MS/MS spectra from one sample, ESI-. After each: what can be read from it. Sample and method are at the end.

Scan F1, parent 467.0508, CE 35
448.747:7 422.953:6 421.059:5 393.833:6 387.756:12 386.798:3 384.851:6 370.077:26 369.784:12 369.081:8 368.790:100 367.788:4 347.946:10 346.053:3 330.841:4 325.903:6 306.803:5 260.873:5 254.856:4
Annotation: Likely inorganic or metal-containing ion. Estimated probability 0.65.

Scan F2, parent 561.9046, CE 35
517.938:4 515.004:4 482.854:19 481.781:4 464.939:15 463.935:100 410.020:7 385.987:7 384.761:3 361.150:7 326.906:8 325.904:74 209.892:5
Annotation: Likely inorganic or metal-containing ion. Estimated probability 0.65.

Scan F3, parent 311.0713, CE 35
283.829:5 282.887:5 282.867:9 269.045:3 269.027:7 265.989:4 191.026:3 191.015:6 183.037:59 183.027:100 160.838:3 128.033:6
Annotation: Composition C13H15N2O5S-; not identified further. This scan alone may not settle the call. Estimated probability 0.91.
Assigned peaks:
  m/z 183.027 C12H7S-

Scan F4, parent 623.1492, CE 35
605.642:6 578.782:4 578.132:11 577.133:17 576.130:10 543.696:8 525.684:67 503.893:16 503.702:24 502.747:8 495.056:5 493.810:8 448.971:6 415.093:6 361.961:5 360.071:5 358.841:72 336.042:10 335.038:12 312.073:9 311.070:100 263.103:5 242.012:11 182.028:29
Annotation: Composition C26H31N4O10S2-; not identified further. Another ion of the same compound would help confirm this.

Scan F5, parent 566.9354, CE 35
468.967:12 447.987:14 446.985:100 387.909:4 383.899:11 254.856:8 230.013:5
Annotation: Likely inorganic or metal-containing ion. Estimated probability 0.65.

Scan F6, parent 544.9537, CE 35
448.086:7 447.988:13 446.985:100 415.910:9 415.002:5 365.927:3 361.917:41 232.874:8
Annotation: Likely inorganic or metal-containing ion. Estimated probability 0.65.

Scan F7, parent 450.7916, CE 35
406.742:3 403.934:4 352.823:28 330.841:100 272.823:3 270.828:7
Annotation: Likely inorganic or metal-containing ion. Estimated probability 0.80.

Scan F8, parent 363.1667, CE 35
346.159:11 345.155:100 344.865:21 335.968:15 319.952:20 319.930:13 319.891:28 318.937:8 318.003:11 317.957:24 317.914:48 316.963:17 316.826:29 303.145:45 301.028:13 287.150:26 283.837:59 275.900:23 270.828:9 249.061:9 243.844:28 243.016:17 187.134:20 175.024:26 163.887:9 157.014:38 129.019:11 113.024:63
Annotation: Tentative composition C16H27O9-. Some main peaks are unassigned, so the spectrum may be mixed.

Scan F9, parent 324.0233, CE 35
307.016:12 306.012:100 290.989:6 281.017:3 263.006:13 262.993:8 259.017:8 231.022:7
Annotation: [M-H]- of C11H11N5O3S2, probably Urothion, CSc1c(C(O)CO)sc2nc3nc(N)[nH]c(=O)c3nc12. Estimated probability 0.70.
Assigned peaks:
  m/z 263.006 C10H7N4OS2- loss of CH3NO2
  m/z 306.012 C11H8N5O2S2- loss of H2O
Structure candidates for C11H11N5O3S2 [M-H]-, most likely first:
  0.70 Urothion, CSc1c(C(O)CO)sc2nc3nc(N)[nH]c(=O)c3nc12
  0.30 other

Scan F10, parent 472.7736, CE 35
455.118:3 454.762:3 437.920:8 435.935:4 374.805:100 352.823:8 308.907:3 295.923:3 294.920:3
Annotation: Likely inorganic or metal-containing ion. Estimated probability 0.80.

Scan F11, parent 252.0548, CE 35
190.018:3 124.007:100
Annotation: Likely formula C8H15NO6S ([M-H]-, ion C8H14NO6S-). Estimated probability 0.77.
Assigned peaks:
  m/z 124.007 C2H6NO3S-

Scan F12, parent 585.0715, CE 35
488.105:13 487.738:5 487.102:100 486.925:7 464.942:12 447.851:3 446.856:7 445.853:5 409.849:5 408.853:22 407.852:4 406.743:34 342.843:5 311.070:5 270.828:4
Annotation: Likely inorganic or metal-containing ion. Estimated probability 0.65.

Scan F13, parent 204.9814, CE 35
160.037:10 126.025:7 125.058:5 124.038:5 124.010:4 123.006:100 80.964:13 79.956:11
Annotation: Likely formula C6H6O6S ([M-H]-, ion C6H5O6S-). Some main peaks are unassigned, so the spectrum may be mixed.

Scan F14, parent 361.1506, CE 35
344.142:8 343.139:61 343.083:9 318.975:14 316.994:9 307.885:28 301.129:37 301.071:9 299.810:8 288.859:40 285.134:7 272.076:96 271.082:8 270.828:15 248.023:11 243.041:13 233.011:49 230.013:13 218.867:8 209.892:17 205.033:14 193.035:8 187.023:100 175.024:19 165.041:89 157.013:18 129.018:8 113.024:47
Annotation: Tentative composition C16H25O9-.

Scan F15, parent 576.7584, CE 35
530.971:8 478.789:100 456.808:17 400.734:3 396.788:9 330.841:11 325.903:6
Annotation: Likely inorganic or metal-containing ion. Estimated probability 0.80.

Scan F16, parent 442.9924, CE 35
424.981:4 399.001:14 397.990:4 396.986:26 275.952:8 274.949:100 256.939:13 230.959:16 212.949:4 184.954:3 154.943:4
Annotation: Likely inorganic or metal-containing ion. Estimated probability 0.80.

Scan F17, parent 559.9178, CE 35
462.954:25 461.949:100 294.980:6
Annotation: Likely inorganic or metal-containing ion. Estimated probability 0.65.

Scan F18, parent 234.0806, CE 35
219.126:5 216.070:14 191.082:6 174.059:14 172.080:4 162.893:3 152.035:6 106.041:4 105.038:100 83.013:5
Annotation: Tentative composition C9H16NO4S-. Estimated probability 0.57.
Assigned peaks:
  m/z 83.013 C4H3O2-
  m/z 105.038 C4H9OS-
  m/z 152.035 C7H6NO3- loss of C2H10OS
  m/z 172.080 C8H14NOS- loss of CH2O3
  m/z 174.059 C7H12NO2S- loss of C2H4O2
  m/z 216.070 C9H14NO3S- loss of H2O

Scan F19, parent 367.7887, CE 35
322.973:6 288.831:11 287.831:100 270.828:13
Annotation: Likely inorganic or metal-containing ion. Estimated probability 0.80.
